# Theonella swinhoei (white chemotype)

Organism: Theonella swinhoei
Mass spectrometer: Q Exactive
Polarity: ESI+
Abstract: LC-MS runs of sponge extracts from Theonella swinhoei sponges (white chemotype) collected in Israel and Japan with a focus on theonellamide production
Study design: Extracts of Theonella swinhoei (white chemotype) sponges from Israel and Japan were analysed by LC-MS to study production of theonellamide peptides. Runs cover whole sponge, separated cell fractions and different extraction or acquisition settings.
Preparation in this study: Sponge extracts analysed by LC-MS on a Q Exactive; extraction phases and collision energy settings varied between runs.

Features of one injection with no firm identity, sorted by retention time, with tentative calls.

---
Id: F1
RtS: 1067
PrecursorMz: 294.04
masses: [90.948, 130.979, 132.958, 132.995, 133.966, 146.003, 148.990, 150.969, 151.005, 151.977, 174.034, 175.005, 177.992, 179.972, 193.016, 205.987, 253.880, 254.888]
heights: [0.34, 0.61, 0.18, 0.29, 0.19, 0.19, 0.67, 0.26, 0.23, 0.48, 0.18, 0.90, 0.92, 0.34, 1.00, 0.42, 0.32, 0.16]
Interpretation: Reads as iron adduct ion (FeC10H14N4O3+). (p = 0.71)

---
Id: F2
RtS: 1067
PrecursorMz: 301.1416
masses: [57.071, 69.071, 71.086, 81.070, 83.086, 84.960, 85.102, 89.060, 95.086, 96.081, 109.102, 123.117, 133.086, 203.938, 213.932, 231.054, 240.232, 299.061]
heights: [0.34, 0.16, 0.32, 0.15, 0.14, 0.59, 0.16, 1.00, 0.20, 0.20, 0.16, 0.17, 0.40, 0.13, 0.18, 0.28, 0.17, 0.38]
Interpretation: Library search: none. No formula scored well. By mass alone: 133.086 C6H13O3+, 123.117 C9H15+, 109.102 C8H13+, 96.081 C6H10N+, 95.086 C7H11+, 89.060 C4H9O2+, 85.102 C6H13+, 83.086 C6H11+, 81.070 C6H9+, 71.086 C5H11+, 69.071 C5H9+, 57.071 C4H9+. Possible markers: 133.086 (polyethylene glycol unit), 89.060 (polyethylene glycol unit).

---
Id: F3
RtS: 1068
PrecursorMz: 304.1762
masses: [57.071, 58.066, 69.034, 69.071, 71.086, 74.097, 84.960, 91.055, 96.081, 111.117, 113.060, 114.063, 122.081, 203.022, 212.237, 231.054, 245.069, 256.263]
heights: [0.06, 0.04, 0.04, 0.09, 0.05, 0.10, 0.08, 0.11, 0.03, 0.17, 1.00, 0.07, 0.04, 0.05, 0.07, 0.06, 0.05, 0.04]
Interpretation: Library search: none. No formula scored well. By mass alone: 113.060 C6H9O2+, 111.117 C8H15+, 91.055 C7H7+, 74.097 C4H12N+, 71.086 C5H11+, 69.071 C5H9+.

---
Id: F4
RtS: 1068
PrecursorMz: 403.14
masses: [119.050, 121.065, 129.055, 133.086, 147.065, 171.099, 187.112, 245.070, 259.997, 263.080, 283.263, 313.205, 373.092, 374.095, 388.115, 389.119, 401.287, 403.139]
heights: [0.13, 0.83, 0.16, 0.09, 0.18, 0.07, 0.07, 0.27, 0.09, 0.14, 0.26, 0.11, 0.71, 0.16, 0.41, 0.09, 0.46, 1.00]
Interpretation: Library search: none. No formula scored well. By mass alone: 133.086 C6H13O3+, 129.055 C6H9O3+, 121.065 C8H9O+.

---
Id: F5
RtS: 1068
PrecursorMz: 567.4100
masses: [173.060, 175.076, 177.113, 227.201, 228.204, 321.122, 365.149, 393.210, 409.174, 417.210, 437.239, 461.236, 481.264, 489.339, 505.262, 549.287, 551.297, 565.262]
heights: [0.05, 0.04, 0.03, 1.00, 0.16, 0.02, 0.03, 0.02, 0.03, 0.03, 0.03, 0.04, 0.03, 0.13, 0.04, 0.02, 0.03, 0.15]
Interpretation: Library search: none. No formula scored well.

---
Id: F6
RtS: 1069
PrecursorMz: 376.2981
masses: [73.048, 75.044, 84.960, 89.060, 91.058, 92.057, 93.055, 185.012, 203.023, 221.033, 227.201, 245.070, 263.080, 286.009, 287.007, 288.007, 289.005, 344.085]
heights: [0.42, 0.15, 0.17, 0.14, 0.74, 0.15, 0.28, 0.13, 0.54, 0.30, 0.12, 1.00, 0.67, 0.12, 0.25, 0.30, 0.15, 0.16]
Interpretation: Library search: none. No formula scored well. By mass alone: 93.055 C3H9O3+, 89.060 C4H9O2+, 75.044 C3H7O2+.

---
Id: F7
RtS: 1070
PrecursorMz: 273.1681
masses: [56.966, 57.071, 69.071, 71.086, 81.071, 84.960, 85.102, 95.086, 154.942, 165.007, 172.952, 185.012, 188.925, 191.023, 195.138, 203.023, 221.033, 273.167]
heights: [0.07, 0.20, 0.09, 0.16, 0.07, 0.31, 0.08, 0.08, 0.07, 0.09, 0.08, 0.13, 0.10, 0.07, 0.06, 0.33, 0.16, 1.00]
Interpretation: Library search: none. No formula scored well. By mass alone: 95.086 C7H11+, 85.102 C6H13+, 81.071 C6H9+, 71.086 C5H11+, 69.071 C5H9+.

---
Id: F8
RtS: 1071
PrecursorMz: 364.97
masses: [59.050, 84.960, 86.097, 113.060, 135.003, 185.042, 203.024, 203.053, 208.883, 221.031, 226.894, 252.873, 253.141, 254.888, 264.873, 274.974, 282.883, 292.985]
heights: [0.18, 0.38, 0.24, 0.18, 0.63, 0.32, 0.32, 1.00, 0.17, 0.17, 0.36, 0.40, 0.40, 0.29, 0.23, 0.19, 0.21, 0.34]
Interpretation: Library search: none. No formula scored well. By mass alone: 113.060 C6H9O2+, 86.097 C5H12N+, 59.050 C3H7O+. Possible markers: 86.097 (leucine or isoleucine immonium).

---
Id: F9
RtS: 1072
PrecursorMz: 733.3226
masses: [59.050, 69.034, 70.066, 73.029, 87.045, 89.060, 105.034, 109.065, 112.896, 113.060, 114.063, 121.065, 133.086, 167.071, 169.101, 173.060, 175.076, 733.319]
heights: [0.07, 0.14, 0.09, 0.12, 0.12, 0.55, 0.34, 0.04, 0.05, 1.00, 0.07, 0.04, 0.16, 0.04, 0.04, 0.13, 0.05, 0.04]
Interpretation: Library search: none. No formula scored well. By mass alone: 133.086 C6H13O3+, 113.060 C6H9O2+, 89.060 C4H9O2+, 87.045 C4H7O2+, 73.029 C3H5O2+, 70.066 C4H8N+, 69.034 C4H5O+, 59.050 C3H7O+. Possible markers: 133.086 (polyethylene glycol unit), 89.060 (polyethylene glycol unit).

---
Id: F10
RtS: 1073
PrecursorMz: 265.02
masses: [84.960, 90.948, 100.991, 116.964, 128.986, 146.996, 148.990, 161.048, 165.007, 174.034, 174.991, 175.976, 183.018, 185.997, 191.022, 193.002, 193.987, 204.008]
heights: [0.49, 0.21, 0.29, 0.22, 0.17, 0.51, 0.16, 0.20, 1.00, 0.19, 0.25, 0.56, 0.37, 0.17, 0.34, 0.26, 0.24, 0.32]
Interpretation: Reads as metal adduct ion. (p = 0.50)

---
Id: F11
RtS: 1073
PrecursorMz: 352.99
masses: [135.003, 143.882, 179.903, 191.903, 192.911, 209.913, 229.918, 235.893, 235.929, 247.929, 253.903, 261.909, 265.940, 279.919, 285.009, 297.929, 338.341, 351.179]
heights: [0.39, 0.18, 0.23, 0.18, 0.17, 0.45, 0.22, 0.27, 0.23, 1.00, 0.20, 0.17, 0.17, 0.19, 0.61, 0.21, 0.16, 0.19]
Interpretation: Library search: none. No formula scored well.

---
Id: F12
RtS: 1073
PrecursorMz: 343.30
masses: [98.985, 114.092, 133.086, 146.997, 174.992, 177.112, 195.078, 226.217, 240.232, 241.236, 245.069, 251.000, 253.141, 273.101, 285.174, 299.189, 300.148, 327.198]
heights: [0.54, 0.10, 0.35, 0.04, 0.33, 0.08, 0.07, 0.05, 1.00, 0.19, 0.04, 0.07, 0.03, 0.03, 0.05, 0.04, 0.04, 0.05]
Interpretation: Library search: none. No formula scored well. By mass alone: 133.086 C6H13O3+, 114.092 C6H12NO+. Possible markers: 133.086 (polyethylene glycol unit).

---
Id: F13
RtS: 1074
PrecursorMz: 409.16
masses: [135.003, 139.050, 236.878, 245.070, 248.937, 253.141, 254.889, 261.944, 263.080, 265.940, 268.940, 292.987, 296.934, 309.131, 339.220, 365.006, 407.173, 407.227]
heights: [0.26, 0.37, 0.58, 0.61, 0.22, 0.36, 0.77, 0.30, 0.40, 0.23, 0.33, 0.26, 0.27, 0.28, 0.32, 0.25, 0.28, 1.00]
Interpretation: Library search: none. No formula scored well.

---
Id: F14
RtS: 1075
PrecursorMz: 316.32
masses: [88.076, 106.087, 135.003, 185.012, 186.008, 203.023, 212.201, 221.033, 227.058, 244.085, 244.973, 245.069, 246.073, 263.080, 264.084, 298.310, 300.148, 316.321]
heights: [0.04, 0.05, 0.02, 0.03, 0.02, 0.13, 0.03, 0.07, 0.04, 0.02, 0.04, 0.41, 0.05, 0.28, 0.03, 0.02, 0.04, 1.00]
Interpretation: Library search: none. No formula scored well. By mass alone: 106.087 C4H12NO2+, 88.076 C4H10NO+.

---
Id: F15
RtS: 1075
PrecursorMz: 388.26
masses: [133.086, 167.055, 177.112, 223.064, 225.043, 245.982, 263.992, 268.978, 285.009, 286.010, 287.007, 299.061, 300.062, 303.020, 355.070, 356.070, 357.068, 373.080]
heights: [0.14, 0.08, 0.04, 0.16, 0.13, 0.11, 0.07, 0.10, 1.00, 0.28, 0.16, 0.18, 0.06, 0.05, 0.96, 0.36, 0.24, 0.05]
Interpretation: Reads as siloxane background ion. (p = 0.95)

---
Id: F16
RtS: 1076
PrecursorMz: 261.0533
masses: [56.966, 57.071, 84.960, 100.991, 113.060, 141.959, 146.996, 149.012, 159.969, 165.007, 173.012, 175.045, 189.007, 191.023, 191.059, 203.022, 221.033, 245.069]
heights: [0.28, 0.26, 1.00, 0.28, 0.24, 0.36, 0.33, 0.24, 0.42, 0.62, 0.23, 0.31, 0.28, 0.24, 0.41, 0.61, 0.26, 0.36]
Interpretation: Reads as calcium adduct ion (CaC5H18N2O5Cl+). (p = 0.59)

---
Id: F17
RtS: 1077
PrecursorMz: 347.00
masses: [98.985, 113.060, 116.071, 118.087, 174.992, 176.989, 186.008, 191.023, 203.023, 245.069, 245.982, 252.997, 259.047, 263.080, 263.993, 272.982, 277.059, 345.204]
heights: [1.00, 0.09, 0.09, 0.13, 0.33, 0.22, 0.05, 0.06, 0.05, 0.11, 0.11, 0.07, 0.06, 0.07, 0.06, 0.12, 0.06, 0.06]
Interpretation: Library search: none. No formula scored well. By mass alone: 118.087 C5H12NO2+, 116.071 C5H10NO2+, 113.060 C6H9O2+.

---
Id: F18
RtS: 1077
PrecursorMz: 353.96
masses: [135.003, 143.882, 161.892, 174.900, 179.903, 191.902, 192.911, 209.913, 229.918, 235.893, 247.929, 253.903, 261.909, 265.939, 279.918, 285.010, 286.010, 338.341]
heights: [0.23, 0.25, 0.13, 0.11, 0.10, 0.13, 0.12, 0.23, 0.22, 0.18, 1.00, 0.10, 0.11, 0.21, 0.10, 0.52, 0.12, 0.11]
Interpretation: Reads as inorganic or metal-containing ion. (p = 0.80)

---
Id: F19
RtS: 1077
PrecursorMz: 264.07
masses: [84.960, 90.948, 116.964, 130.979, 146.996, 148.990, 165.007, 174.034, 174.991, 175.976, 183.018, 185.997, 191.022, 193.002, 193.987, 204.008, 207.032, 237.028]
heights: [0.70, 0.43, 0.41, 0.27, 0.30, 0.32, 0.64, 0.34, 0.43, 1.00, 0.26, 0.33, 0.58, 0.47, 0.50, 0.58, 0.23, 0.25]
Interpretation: Reads as iron adduct ion (FeC7H20N4OS+). (p = 0.83)

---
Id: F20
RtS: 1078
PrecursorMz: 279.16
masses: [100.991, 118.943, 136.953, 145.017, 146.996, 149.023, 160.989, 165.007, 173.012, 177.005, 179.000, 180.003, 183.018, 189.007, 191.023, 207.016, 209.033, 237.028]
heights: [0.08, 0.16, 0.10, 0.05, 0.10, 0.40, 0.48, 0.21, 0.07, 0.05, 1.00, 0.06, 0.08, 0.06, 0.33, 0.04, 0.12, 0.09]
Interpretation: Reads as calcium adduct ion (CaC11H26N3ONa+). (p = 0.58)

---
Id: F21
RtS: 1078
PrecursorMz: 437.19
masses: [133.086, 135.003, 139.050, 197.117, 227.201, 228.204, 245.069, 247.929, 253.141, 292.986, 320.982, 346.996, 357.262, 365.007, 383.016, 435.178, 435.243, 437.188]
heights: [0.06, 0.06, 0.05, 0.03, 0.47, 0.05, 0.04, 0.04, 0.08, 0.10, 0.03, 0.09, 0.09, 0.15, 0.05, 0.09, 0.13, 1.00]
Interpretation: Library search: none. No formula scored well. By mass alone: 139.050 C6H7N2O2+, 133.086 C6H13O3+.

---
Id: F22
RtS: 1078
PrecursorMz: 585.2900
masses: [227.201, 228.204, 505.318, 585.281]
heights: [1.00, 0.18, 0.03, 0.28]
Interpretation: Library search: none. No formula scored well.

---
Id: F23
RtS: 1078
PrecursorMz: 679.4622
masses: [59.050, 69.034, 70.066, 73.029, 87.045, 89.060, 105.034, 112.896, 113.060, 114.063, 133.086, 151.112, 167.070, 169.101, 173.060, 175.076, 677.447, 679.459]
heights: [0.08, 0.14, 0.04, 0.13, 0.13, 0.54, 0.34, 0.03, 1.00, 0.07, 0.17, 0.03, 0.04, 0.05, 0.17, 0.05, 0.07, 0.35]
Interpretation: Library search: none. No formula scored well. By mass alone: 133.086 C6H13O3+, 113.060 C6H9O2+, 89.060 C4H9O2+, 87.045 C4H7O2+, 73.029 C3H5O2+, 69.034 C4H5O+, 59.050 C3H7O+. Possible markers: 133.086 (polyethylene glycol unit), 89.060 (polyethylene glycol unit).

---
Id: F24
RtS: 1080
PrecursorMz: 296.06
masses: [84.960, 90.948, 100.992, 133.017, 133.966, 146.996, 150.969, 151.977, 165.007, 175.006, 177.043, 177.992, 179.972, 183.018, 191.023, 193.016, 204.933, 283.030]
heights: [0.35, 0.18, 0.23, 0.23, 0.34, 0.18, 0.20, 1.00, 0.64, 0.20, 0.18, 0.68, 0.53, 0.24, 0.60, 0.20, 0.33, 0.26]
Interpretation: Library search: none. No formula scored well.

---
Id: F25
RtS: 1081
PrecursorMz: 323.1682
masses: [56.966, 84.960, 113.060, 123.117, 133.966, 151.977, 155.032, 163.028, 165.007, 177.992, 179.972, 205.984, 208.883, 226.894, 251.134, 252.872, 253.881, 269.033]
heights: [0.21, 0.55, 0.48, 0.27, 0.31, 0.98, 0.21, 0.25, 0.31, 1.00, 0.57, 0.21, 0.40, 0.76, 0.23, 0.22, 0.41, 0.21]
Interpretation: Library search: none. No formula scored well. By mass alone: 123.117 C9H15+, 113.060 C6H9O2+.
